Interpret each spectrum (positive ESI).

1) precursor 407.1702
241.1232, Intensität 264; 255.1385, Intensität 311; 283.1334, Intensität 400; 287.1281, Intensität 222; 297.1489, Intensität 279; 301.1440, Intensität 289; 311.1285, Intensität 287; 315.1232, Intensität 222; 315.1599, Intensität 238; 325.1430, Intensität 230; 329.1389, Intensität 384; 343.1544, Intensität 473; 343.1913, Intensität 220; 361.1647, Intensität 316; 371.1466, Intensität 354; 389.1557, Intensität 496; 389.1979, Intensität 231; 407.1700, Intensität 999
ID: Likely formula C21H26O8 ([M+H]+, ion C21H27O8+). (p = 0.76). RT 384 s.
Fragment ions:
- 241.1232: C16H17O2+ (C5H10O6 lost)
- 255.1385: C17H19O2+ (C4H8O6 lost)
- 283.1334: C18H19O3+ (C3H8O5 lost)
- 287.1281: C17H19O4+ (C4H8O4 lost)
- 297.1489: C19H21O3+ (C2H6O5 lost)
- 301.1440: C18H21O4+ (C3H6O4 lost)
- 311.1285: C19H19O4+ (C2H8O4 lost)
- 315.1232: C18H19O5+ (C3H8O3 lost)
- 315.1599: C19H23O4+ (C2H4O4 lost)
- 325.1430: C20H21O4+ (CH6O4 lost)
- 329.1389: C19H21O5+ (C2H6O3 lost)
- 343.1544: C20H23O5+ (CH2O2 + H2O lost)
- 361.1647: C20H25O6+ (CH2O2 lost)
- 407.1700: precursor

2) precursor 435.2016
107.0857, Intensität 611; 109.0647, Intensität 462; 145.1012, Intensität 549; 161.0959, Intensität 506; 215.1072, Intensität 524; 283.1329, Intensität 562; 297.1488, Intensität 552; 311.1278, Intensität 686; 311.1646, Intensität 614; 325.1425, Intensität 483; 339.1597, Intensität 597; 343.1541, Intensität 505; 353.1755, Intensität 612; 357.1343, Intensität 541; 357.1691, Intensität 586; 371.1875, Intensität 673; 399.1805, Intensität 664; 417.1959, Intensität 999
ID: Best ion formula, uncertain: C23H31O8+. (p = 0.81). RT 401 s.
Fragment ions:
- 107.0857: C8H11+
- 109.0647: C7H9O+
- 145.1012: C11H13+
- 161.0959: C11H13O+
- 215.1072: C14H15O2+
- 283.1329: C18H19O3+ (C5H12O5 lost)
- 297.1488: C19H21O3+ (C4H10O5 lost)
- 311.1646: C20H23O3+ (C3H8O5 lost)
- 325.1425: C20H21O4+ (C3H10O4 lost)
- 339.1597: C21H23O4+ (C2H8O4 lost)
- 343.1541: C20H23O5+ (C3H8O3 lost)
- 353.1755: C22H25O4+ (CH6O4 lost)
- 357.1343: C20H21O6+ (C3H10O2 lost)
- 357.1691: C21H25O5+ (C2H6O3 lost)
- 399.1805: C23H27O6+ (2 H2O lost)

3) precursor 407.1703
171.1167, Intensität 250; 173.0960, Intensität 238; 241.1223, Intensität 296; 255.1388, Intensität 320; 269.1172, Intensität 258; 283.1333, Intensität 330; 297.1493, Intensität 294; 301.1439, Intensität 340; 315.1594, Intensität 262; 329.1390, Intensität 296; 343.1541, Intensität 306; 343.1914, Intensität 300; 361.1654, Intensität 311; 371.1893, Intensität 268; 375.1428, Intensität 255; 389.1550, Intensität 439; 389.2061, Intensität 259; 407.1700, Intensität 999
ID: Likely formula C21H26O8 ([M+H]+, ion C21H27O8+). (p = 0.87). RT 397 s.
Fragment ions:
- 171.1167: C13H15+
- 173.0960: C12H13O+
- 241.1223: C16H17O2+ (C5H10O6 lost)
- 255.1388: C17H19O2+ (C4H8O6 lost)
- 269.1172: C17H17O3+ (C4H10O5 lost)
- 283.1333: C18H19O3+ (C3H8O5 lost)
- 297.1493: C19H21O3+ (C2H6O5 lost)
- 301.1439: C18H21O4+ (C3H6O4 lost)
- 315.1594: C19H23O4+ (C2H4O4 lost)
- 329.1390: C19H21O5+ (C2H6O3 lost)
- 343.1541: C20H23O5+ (CH2O2 + H2O lost)
- 361.1654: C20H25O6+ (CH2O2 lost)
- 375.1428: C20H23O7+ (CH4O lost)
- 407.1700: precursor

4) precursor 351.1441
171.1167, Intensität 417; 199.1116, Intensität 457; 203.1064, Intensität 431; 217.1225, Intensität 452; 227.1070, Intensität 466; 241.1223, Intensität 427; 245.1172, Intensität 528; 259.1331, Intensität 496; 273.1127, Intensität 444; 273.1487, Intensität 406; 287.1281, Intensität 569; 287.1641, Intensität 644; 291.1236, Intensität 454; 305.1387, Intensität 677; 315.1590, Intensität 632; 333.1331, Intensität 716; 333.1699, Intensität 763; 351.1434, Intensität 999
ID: Likely formula C18H22O7 ([M+H]+, ion C18H23O7+). (p = 0.87). RT 371 s.
Fragment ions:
- 171.1167: C13H15+ (C5H8O7 lost)
- 199.1116: C14H15O+ (C4H8O6 lost)
- 203.1064: C13H15O2+ (C5H8O5 lost)
- 217.1225: C14H17O2+ (C4H6O5 lost)
- 227.1070: C15H15O2+ (C3H8O5 lost)
- 241.1223: C16H17O2+ (C2H6O5 lost)
- 245.1172: C15H17O3+ (C3H6O4 lost)
- 259.1331: C16H19O3+ (C2H4O4 lost)
- 273.1127: C16H17O4+ (C2H6O3 lost)
- 273.1487: C17H21O3+ (CH2O4 lost)
- 287.1281: C17H19O4+ (CH2O2 + H2O lost)
- 291.1236: C16H19O5+ (C2H4O2 lost)
- 305.1387: C17H21O5+ (CH2O2 lost)
- 333.1331: C18H21O6+ (H2O lost)
- 351.1434: precursor

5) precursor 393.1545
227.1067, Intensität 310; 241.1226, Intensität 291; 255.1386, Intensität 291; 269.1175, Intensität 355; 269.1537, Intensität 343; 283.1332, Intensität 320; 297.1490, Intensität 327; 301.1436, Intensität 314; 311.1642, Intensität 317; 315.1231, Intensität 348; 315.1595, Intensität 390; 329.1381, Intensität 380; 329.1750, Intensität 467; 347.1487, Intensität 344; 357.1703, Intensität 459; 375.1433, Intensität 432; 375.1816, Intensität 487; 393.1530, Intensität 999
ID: Likely formula C20H24O8 ([M+H]+, ion C20H25O8+). (p = 0.88). RT 382 s.
Fragment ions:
- 227.1067: C15H15O2+ (C5H10O6 lost)
- 241.1226: C16H17O2+ (C4H8O6 lost)
- 255.1386: C17H19O2+ (C3H6O6 lost)
- 269.1175: C17H17O3+ (C3H8O5 lost)
- 269.1537: C18H21O2+ (C2H4O6 lost)
- 283.1332: C18H19O3+ (C2H6O5 lost)
- 297.1490: C19H21O3+ (CH4O5 lost)
- 301.1436: C18H21O4+ (C2H4O4 lost)
- 315.1231: C18H19O5+ (C2H6O3 lost)
- 315.1595: C19H23O4+ (CH2O4 lost)
- 329.1381: C19H21O5+ (CH2O2 + H2O lost)
- 347.1487: C19H23O6+ (CH2O2 lost)
- 375.1433: C20H23O7+ (H2O lost)
- 393.1530: precursor

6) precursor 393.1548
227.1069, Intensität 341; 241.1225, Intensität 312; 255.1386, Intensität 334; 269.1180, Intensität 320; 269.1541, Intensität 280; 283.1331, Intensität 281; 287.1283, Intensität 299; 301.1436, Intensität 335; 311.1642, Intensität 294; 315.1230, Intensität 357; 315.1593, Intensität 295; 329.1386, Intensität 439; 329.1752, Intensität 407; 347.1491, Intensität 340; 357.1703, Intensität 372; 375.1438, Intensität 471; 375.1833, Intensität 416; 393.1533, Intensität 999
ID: Likely formula C20H24O8 ([M+H]+, ion C20H25O8+). (p = 0.89). RT 364 s.
Fragment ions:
- 227.1069: C15H15O2+ (C5H10O6 lost)
- 241.1225: C16H17O2+ (C4H8O6 lost)
- 255.1386: C17H19O2+ (C3H6O6 lost)
- 269.1180: C17H17O3+ (C3H8O5 lost)
- 269.1541: C18H21O2+ (C2H4O6 lost)
- 283.1331: C18H19O3+ (C2H6O5 lost)
- 287.1283: C17H19O4+ (C3H6O4 lost)
- 301.1436: C18H21O4+ (C2H4O4 lost)
- 315.1230: C18H19O5+ (C2H6O3 lost)
- 315.1593: C19H23O4+ (CH2O4 lost)
- 329.1386: C19H21O5+ (CH2O2 + H2O lost)
- 347.1491: C19H23O6+ (CH2O2 lost)
- 375.1438: C20H23O7+ (H2O lost)
- 393.1533: precursor

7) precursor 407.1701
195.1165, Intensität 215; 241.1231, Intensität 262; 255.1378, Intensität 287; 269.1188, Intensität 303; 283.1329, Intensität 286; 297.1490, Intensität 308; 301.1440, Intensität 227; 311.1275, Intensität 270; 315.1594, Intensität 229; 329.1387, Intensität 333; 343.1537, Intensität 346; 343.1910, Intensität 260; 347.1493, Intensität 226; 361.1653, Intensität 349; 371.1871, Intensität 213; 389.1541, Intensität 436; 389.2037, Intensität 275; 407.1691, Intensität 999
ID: Likely formula C21H26O8 ([M+H]+, ion C21H27O8+). (p = 0.75). RT 402 s.
Fragment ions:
- 195.1165: C15H15+
- 241.1231: C16H17O2+ (C5H10O6 lost)
- 255.1378: C17H19O2+ (C4H8O6 lost)
- 283.1329: C18H19O3+ (C3H8O5 lost)
- 297.1490: C19H21O3+ (C2H6O5 lost)
- 301.1440: C18H21O4+ (C3H6O4 lost)
- 311.1275: C19H19O4+ (C2H8O4 lost)
- 315.1594: C19H23O4+ (C2H4O4 lost)
- 329.1387: C19H21O5+ (C2H6O3 lost)
- 343.1537: C20H23O5+ (CH2O2 + H2O lost)
- 347.1493: C19H23O6+ (C2H4O2 lost)
- 361.1653: C20H25O6+ (CH2O2 lost)
- 407.1691: precursor

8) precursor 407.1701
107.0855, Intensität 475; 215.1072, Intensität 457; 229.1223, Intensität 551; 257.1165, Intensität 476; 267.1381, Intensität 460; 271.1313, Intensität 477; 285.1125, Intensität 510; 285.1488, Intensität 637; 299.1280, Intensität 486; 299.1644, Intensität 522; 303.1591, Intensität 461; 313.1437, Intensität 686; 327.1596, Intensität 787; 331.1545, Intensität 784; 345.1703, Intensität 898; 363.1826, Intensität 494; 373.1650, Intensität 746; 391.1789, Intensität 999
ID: Best ion formula, uncertain: C21H27O8+. (p = 0.76). RT 366 s.
Fragment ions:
- 107.0855: C8H11+
- 215.1072: C14H15O2+ (C7H12O6 lost)
- 229.1223: C15H17O2+ (C6H10O6 lost)
- 257.1165: C16H17O3+ (C5H10O5 lost)
- 267.1381: C18H19O2+ (C3H8O6 lost)
- 285.1125: C17H17O4+ (C4H10O4 lost)
- 285.1488: C18H21O3+ (C3H6O5 lost)
- 299.1280: C18H19O4+ (C3H8O4 lost)
- 299.1644: C19H23O3+ (C2H4O5 lost)
- 303.1591: C18H23O4+ (C3H4O4 lost)
- 313.1437: C19H21O4+ (C2H6O4 lost)
- 327.1596: C20H23O4+ (CH4O4 lost)
- 331.1545: C19H23O5+ (C2H4O3 lost)
- 345.1703: C20H25O5+ (CH2O3 lost)

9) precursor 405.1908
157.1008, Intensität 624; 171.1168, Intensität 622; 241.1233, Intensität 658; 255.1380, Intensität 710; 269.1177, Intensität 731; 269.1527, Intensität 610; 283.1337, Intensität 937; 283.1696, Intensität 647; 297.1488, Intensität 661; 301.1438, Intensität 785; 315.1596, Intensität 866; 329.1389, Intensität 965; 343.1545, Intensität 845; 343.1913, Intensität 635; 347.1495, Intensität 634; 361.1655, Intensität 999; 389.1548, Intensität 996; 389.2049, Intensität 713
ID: Likely formula C22H28O7 ([M+H]+, ion C22H29O7+). (p = 0.87). RT 390 s.
Fragment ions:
- 157.1008: C12H13+
- 171.1168: C13H15+
- 241.1233: C16H17O2+ (C6H12O5 lost)
- 255.1380: C17H19O2+ (C5H10O5 lost)
- 269.1177: C17H17O3+ (C5H12O4 lost)
- 283.1337: C18H19O3+ (C4H10O4 lost)
- 283.1696: C19H23O2+ (C3H6O5 lost)
- 297.1488: C19H21O3+ (C3H8O4 lost)
- 301.1438: C18H21O4+ (C4H8O3 lost)
- 315.1596: C19H23O4+ (C3H6O3 lost)
- 329.1389: C19H21O5+ (C3H8O2 lost)
- 343.1545: C20H23O5+ (C2H6O2 lost)
- 343.1913: C21H27O4+ (CH2O3 lost)
- 347.1495: C19H23O6+ (C3H6O lost)
- 361.1655: C20H25O6+ (C2H4O lost)

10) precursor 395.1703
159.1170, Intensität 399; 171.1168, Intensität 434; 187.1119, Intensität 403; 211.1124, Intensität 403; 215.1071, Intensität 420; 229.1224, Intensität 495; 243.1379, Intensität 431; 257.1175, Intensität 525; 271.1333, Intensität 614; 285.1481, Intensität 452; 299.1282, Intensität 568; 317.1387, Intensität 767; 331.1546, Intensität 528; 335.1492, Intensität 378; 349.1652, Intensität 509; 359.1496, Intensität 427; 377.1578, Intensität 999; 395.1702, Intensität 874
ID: Likely formula C20H26O8 ([M+H]+, ion C20H27O8+). (p = 0.93). RT 399 s.
Fragment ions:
- 159.1170: C12H15+
- 171.1168: C13H15+
- 187.1119: C13H15O+
- 211.1124: C15H15O+ (C5H12O7 lost)
- 215.1071: C14H15O2+ (C6H12O6 lost)
- 229.1224: C15H17O2+ (C5H10O6 lost)
- 243.1379: C16H19O2+ (C4H8O6 lost)
- 257.1175: C16H17O3+ (C4H10O5 lost)
- 271.1333: C17H19O3+ (C3H8O5 lost)
- 285.1481: C18H21O3+ (C2H6O5 lost)
- 299.1282: C18H19O4+ (C2H8O4 lost)
- 317.1387: C18H21O5+ (C2H6O3 lost)
- 331.1546: C19H23O5+ (CH2O2 + H2O lost)
- 335.1492: C18H23O6+ (C2H4O2 lost)
- 349.1652: C19H25O6+ (CH2O2 lost)
- 359.1496: C20H23O6+ (2 H2O lost)
- 395.1702: precursor

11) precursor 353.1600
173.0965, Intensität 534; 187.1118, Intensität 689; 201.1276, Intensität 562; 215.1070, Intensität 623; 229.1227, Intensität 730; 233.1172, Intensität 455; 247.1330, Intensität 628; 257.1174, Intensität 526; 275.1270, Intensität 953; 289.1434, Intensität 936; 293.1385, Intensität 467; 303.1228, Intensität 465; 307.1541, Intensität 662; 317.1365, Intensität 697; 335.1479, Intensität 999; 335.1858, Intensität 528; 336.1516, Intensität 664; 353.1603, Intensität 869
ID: Likely formula C18H24O7 ([M+H]+, ion C18H25O7+). (p = 0.92). RT 400 s.
Fragment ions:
- 173.0965: C12H13O+ (C6H12O6 lost)
- 187.1118: C13H15O+ (C5H10O6 lost)
- 201.1276: C14H17O+ (C4H8O6 lost)
- 215.1070: C14H15O2+ (C4H10O5 lost)
- 229.1227: C15H17O2+ (C3H8O5 lost)
- 233.1172: C14H17O3+ (C4H8O4 lost)
- 247.1330: C15H19O3+ (C3H6O4 lost)
- 257.1174: C16H17O3+ (C2H8O4 lost)
- 275.1270: C16H19O4+ (C2H6O3 lost)
- 289.1434: C17H21O4+ (CH2O2 + H2O lost)
- 293.1385: C16H21O5+ (C2H4O2 lost)
- 303.1228: C17H19O5+ (CH6O2 lost)
- 307.1541: C17H23O5+ (CH2O2 lost)
- 353.1603: precursor

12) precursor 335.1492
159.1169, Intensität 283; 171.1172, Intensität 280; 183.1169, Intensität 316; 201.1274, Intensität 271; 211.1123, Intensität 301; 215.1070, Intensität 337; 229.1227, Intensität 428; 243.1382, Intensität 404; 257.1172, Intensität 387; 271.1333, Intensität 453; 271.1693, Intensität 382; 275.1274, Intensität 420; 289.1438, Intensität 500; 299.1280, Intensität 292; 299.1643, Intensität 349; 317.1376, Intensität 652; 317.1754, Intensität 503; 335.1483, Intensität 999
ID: Likely formula C18H22O6 ([M+H]+, ion C18H23O6+). (p = 0.74). RT 398 s.
Fragment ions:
- 159.1169: C12H15+ (C6H8O6 lost)
- 171.1172: C13H15+ (C5H8O6 lost)
- 183.1169: C14H15+ (C4H8O6 lost)
- 201.1274: C14H17O+ (C4H6O5 lost)
- 211.1123: C15H15O+ (C3H8O5 lost)
- 215.1070: C14H15O2+ (C4H8O4 lost)
- 229.1227: C15H17O2+ (C3H6O4 lost)
- 243.1382: C16H19O2+ (C2H4O4 lost)
- 257.1172: C16H17O3+ (C2H6O3 lost)
- 271.1333: C17H19O3+ (CH2O2 + H2O lost)
- 275.1274: C16H19O4+ (C2H4O2 lost)
- 289.1438: C17H21O4+ (CH2O2 lost)
- 299.1280: C18H19O4+ (2 H2O lost)
- 317.1376: C18H21O5+ (H2O lost)
- 335.1483: precursor

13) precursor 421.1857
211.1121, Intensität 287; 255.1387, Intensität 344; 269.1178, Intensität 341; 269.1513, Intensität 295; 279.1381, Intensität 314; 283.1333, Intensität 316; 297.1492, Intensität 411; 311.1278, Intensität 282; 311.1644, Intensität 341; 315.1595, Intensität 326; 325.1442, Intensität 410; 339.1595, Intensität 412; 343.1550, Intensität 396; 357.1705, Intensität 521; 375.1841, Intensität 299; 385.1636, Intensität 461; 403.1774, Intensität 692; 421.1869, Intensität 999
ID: Likely formula C22H28O8 ([M+H]+, ion C22H29O8+). (p = 0.93). RT 376 s.
Fragment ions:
- 211.1121: C15H15O+
- 255.1387: C17H19O2+ (C5H10O6 lost)
- 269.1178: C17H17O3+ (C5H12O5 lost)
- 279.1381: C19H19O2+ (C3H10O6 lost)
- 283.1333: C18H19O3+ (C4H10O5 lost)
- 297.1492: C19H21O3+ (C3H8O5 lost)
- 311.1278: C19H19O4+ (C3H10O4 lost)
- 311.1644: C20H23O3+ (C2H6O5 lost)
- 315.1595: C19H23O4+ (C3H6O4 lost)
- 325.1442: C20H21O4+ (C2H8O4 lost)
- 339.1595: C21H23O4+ (CH6O4 lost)
- 343.1550: C20H23O5+ (C2H6O3 lost)
- 357.1705: C21H25O5+ (CH2O2 + H2O lost)
- 385.1636: C22H25O6+ (2 H2O lost)
- 421.1869: precursor

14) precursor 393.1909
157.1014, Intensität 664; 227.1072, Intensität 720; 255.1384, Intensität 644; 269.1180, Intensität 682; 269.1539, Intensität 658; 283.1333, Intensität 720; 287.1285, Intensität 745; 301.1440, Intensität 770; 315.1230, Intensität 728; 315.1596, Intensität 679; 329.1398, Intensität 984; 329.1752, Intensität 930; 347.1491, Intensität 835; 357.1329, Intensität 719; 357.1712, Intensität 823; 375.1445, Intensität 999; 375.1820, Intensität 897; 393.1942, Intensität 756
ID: Likely formula C21H28O7 ([M+H]+, ion C21H29O7+). (p = 0.88). RT 367 s.
Fragment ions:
- 157.1014: C12H13+
- 227.1072: C15H15O2+ (C6H14O5 lost)
- 255.1384: C17H19O2+ (C4H10O5 lost)
- 269.1539: C18H21O2+ (C3H8O5 lost)
- 283.1333: C18H19O3+ (C3H10O4 lost)
- 287.1285: C17H19O4+ (C4H10O3 lost)
- 301.1440: C18H21O4+ (C3H8O3 lost)
- 315.1230: C18H19O5+ (C3H10O2 lost)
- 315.1596: C19H23O4+ (C2H6O3 lost)
- 329.1752: C20H25O4+ (CH2O2 + H2O lost)
- 347.1491: C19H23O6+ (C2H6O lost)
- 357.1712: C21H25O5+ (2 H2O lost)
- 393.1942: precursor

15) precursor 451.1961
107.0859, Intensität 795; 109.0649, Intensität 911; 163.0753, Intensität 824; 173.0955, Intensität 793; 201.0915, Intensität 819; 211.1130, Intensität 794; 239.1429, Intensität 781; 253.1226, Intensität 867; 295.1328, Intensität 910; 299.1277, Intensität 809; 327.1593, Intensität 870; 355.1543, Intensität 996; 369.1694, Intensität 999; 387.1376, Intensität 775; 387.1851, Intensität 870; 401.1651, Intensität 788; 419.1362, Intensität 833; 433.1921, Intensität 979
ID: Best ion formula, uncertain: C23H31O9+. (p = 0.81). RT 368 s.
Fragment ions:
- 107.0859: C8H11+
- 109.0649: C7H9O+
- 163.0753: C10H11O2+
- 173.0955: C12H13O+
- 201.0915: C13H13O2+
- 239.1429: C17H19O+
- 253.1226: C17H17O2+ (C6H14O7 lost)
- 299.1277: C18H19O4+ (C5H12O5 lost)
- 327.1593: C20H23O4+ (C3H8O5 lost)
- 355.1543: C21H23O5+ (C2H8O4 lost)
- 369.1694: C22H25O5+ (CH6O4 lost)

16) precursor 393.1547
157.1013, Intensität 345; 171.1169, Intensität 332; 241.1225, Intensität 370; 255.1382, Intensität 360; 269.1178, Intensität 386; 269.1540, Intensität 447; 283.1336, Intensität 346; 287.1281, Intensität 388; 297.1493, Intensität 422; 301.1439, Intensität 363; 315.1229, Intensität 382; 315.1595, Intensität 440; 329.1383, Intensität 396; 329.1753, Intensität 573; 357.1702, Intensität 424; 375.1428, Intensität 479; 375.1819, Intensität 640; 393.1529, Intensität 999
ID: Best ion formula, uncertain: C20H25O8+. (p = 0.56). RT 396 s.
Fragment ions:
- 157.1013: C12H13+
- 171.1169: C13H15+
- 241.1225: C16H17O2+ (C4H8O6 lost)
- 255.1382: C17H19O2+ (C3H6O6 lost)
- 269.1178: C17H17O3+ (C3H8O5 lost)
- 269.1540: C18H21O2+ (C2H4O6 lost)
- 283.1336: C18H19O3+ (C2H6O5 lost)
- 287.1281: C17H19O4+ (C3H6O4 lost)
- 297.1493: C19H21O3+ (CH4O5 lost)
- 301.1439: C18H21O4+ (C2H4O4 lost)
- 315.1229: C18H19O5+ (C2H6O3 lost)
- 315.1595: C19H23O4+ (CH2O4 lost)
- 329.1383: C19H21O5+ (CH2O2 + H2O lost)
- 375.1428: C20H23O7+ (H2O lost)
- 393.1529: precursor

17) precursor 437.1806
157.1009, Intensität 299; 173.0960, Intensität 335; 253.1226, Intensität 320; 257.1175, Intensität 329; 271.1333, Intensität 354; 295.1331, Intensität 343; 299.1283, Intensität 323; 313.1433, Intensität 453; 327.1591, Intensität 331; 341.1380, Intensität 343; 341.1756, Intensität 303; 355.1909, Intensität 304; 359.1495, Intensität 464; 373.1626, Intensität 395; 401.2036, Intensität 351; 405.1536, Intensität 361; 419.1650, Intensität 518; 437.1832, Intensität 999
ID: Likely formula C22H28O9 ([M+H]+, ion C22H29O9+). This scan alone may not settle the call. (p = 0.85). RT 389 s.
Fragment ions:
- 157.1009: C12H13+
- 173.0960: C12H13O+
- 253.1226: C17H17O2+ (C5H12O7 lost)
- 257.1175: C16H17O3+ (C6H12O6 lost)
- 271.1333: C17H19O3+ (C5H10O6 lost)
- 295.1331: C19H19O3+ (C3H10O6 lost)
- 299.1283: C18H19O4+ (C4H10O5 lost)
- 313.1433: C19H21O4+ (C3H8O5 lost)
- 327.1591: C20H23O4+ (C2H6O5 lost)
- 341.1380: C20H21O5+ (C2H8O4 lost)
- 341.1756: C21H25O4+ (CH4O5 lost)
- 359.1495: C20H23O6+ (C2H6O3 lost)
- 405.1536: C21H25O8+ (CH4O lost)
- 437.1832: precursor

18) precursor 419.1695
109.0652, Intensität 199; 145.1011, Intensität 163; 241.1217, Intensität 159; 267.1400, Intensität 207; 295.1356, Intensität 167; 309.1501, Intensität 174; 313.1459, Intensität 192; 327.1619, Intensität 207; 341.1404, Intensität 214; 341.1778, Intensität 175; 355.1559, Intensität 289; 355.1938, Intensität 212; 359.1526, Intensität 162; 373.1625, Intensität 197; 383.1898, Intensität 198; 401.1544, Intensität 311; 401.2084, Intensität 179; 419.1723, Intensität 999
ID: Composition C22H27O8+; not identified further. This scan alone may not settle the call. RT 383 s.

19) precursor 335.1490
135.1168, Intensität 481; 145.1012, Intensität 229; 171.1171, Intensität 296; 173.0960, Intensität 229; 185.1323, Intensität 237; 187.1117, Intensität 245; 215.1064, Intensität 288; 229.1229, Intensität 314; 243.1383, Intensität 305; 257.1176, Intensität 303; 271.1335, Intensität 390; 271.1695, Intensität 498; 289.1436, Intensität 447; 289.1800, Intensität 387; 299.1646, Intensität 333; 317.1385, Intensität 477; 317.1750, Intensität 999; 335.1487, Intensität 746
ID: Composition C18H23O6+; not identified further. (p = 0.99). RT 391 s.
Fragment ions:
- 135.1168: C10H15+
- 145.1012: C11H13+ (C7H10O6 lost)
- 171.1171: C13H15+ (C5H8O6 lost)
- 173.0960: C12H13O+ (C6H10O5 lost)
- 185.1323: C14H17+ (C4H6O6 lost)
- 187.1117: C13H15O+ (C5H8O5 lost)
- 215.1064: C14H15O2+ (C4H8O4 lost)
- 229.1229: C15H17O2+ (C3H6O4 lost)
- 243.1383: C16H19O2+ (C2H4O4 lost)
- 257.1176: C16H17O3+ (C2H6O3 lost)
- 271.1335: C17H19O3+ (CH2O2 + H2O lost)
- 289.1436: C17H21O4+ (CH2O2 lost)
- 317.1385: C18H21O5+ (H2O lost)
- 335.1487: precursor

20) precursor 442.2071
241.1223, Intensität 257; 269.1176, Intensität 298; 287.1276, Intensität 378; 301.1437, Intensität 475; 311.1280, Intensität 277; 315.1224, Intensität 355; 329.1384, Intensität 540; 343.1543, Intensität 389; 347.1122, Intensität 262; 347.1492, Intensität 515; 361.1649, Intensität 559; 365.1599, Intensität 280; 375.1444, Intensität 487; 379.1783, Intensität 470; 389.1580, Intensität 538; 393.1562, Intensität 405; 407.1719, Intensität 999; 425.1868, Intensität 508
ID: Likely formula C21H28O9 ([M+NH4]+, ion C21H32NO9+). (p = 0.95). RT 371 s.
Fragment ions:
- 241.1223: C16H17O2+
- 301.1437: C18H21O4+ (C3H11NO5 lost)
- 311.1280: C19H19O4+ (C2H13NO5 lost)
- 315.1224: C18H19O5+ (C3H13NO4 lost)
- 329.1384: C19H21O5+ (C2H11NO4 lost)
- 343.1543: C20H23O5+ (CH9NO4 lost)
- 347.1122: C18H19O7+ (C3H13NO2 lost)
- 347.1492: C19H23O6+ (C2H9NO3 lost)
- 361.1649: C20H25O6+ (CH7NO3 lost)
- 365.1599: C19H25O7+ (C2H7NO2 lost)
- 375.1444: C20H23O7+ (CH9NO2 lost)

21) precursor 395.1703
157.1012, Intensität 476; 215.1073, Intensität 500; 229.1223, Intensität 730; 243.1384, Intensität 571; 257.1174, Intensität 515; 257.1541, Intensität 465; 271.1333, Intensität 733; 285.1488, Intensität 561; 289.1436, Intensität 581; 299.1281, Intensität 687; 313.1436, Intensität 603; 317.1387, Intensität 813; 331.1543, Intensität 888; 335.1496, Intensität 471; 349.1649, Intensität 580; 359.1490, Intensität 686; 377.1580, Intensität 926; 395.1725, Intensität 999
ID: Likely formula C20H26O8 ([M+H]+, ion C20H27O8+). (p = 0.97). RT 386 s.
Fragment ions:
- 157.1012: C12H13+
- 215.1073: C14H15O2+ (C6H12O6 lost)
- 229.1223: C15H17O2+ (C5H10O6 lost)
- 243.1384: C16H19O2+ (C4H8O6 lost)
- 257.1174: C16H17O3+ (C4H10O5 lost)
- 257.1541: C17H21O2+ (C3H6O6 lost)
- 271.1333: C17H19O3+ (C3H8O5 lost)
- 285.1488: C18H21O3+ (C2H6O5 lost)
- 289.1436: C17H21O4+ (C3H6O4 lost)
- 299.1281: C18H19O4+ (C2H8O4 lost)
- 313.1436: C19H21O4+ (CH6O4 lost)
- 317.1387: C18H21O5+ (C2H6O3 lost)
- 331.1543: C19H23O5+ (CH2O2 + H2O lost)
- 335.1496: C18H23O6+ (C2H4O2 lost)
- 349.1649: C19H25O6+ (CH2O2 lost)
- 359.1490: C20H23O6+ (2 H2O lost)
- 395.1725: precursor

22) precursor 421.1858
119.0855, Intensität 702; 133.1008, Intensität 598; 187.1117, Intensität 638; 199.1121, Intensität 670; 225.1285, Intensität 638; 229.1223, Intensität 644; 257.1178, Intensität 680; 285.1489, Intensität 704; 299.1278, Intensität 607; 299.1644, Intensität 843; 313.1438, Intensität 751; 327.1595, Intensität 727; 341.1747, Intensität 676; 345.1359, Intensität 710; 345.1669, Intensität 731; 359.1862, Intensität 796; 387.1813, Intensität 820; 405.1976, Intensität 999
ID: Likely formula C22H28O8 ([M+H]+, ion C22H29O8+). (p = 0.77). RT 402 s.
Fragment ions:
- 119.0855: C9H11+
- 133.1008: C10H13+
- 187.1117: C13H15O+
- 199.1121: C14H15O+
- 225.1285: C16H17O+ (C6H12O7 lost)
- 229.1223: C15H17O2+ (C7H12O6 lost)
- 257.1178: C16H17O3+ (C6H12O5 lost)
- 285.1489: C18H21O3+ (C4H8O5 lost)
- 299.1278: C18H19O4+ (C4H10O4 lost)
- 299.1644: C19H23O3+ (C3H6O5 lost)
- 313.1438: C19H21O4+ (C3H8O4 lost)
- 327.1595: C20H23O4+ (C2H6O4 lost)
- 341.1747: C21H25O4+ (CH4O4 lost)
- 359.1862: C21H27O5+ (CH2O3 lost)

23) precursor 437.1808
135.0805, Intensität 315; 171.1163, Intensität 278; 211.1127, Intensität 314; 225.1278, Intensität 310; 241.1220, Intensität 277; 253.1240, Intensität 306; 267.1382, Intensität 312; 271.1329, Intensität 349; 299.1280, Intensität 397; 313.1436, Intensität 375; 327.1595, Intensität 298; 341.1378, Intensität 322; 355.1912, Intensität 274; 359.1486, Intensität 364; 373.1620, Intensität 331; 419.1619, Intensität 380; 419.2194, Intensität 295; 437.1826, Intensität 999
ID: Best ion formula, uncertain: C22H29O9+. (p = 0.85). RT 403 s.
Fragment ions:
- 135.0805: C9H11O+
- 171.1163: C13H15+
- 211.1127: C15H15O+
- 225.1278: C16H17O+
- 241.1220: C16H17O2+ (C6H12O7 lost)
- 267.1382: C18H19O2+ (C4H10O7 lost)
- 271.1329: C17H19O3+ (C5H10O6 lost)
- 299.1280: C18H19O4+ (C4H10O5 lost)
- 313.1436: C19H21O4+ (C3H8O5 lost)
- 327.1595: C20H23O4+ (C2H6O5 lost)
- 341.1378: C20H21O5+ (C2H8O4 lost)
- 359.1486: C20H23O6+ (C2H6O3 lost)
- 437.1826: precursor
Possible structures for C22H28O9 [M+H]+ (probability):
- 0.20 holocanthone, CC(=O)OC1C(=O)OC2CC3C(C)=CC(=O)C(O)C3(C)C3C4(O)OCC23C1C(C)C4O
- 0.80 not listed

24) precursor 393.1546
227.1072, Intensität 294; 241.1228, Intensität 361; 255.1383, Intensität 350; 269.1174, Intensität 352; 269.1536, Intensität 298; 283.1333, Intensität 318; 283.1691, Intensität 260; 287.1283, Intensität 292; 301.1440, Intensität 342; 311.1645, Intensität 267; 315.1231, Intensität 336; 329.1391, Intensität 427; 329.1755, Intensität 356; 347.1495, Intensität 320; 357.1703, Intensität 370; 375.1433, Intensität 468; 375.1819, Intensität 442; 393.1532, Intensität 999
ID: Likely formula C20H24O8 ([M+H]+, ion C20H25O8+). (p = 0.89). RT 369 s.
Fragment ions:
- 227.1072: C15H15O2+ (C5H10O6 lost)
- 241.1228: C16H17O2+ (C4H8O6 lost)
- 255.1383: C17H19O2+ (C3H6O6 lost)
- 269.1174: C17H17O3+ (C3H8O5 lost)
- 269.1536: C18H21O2+ (C2H4O6 lost)
- 283.1333: C18H19O3+ (C2H6O5 lost)
- 287.1283: C17H19O4+ (C3H6O4 lost)
- 301.1440: C18H21O4+ (C2H4O4 lost)
- 315.1231: C18H19O5+ (C2H6O3 lost)
- 329.1391: C19H21O5+ (CH2O2 + H2O lost)
- 347.1495: C19H23O6+ (CH2O2 lost)
- 375.1433: C20H23O7+ (H2O lost)
- 393.1532: precursor

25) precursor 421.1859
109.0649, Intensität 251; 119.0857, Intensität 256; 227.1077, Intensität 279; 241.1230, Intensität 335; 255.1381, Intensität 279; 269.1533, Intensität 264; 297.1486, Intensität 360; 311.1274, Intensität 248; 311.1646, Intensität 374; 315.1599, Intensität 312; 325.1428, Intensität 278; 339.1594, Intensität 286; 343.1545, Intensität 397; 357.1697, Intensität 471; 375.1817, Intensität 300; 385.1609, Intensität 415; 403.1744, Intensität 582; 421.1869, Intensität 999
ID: Likely formula C22H28O8 ([M+H]+, ion C22H29O8+). (p = 0.84). RT 388 s.
Fragment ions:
- 109.0649: C7H9O+
- 119.0857: C9H11+
- 227.1077: C15H15O2+ (C7H14O6 lost)
- 241.1230: C16H17O2+ (C6H12O6 lost)
- 255.1381: C17H19O2+ (C5H10O6 lost)
- 269.1533: C18H21O2+ (C4H8O6 lost)
- 297.1486: C19H21O3+ (C3H8O5 lost)
- 311.1274: C19H19O4+ (C3H10O4 lost)
- 311.1646: C20H23O3+ (C2H6O5 lost)
- 315.1599: C19H23O4+ (C3H6O4 lost)
- 325.1428: C20H21O4+ (C2H8O4 lost)
- 339.1594: C21H23O4+ (CH6O4 lost)
- 343.1545: C20H23O5+ (C2H6O3 lost)
- 357.1697: C21H25O5+ (CH2O2 + H2O lost)
- 375.1817: C21H27O6+ (CH2O2 lost)
- 403.1744: C22H27O7+ (H2O lost)
- 421.1869: precursor
Possible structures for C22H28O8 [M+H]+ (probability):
- 0.10 CC1CC12C(=O)C1=C(C(=O)C2O)C2(C)CCCC(C)(CC(=O)O)C2C(O)C1OC=O
- 0.90 not listed

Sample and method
Source given for the study: environmental samples
MS platform: Q Exactive
Material: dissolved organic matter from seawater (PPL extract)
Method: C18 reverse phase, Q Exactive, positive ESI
Extract: solid phase extraction (PPL), methanol
Data set: Lab ETNP 2017 and 2018
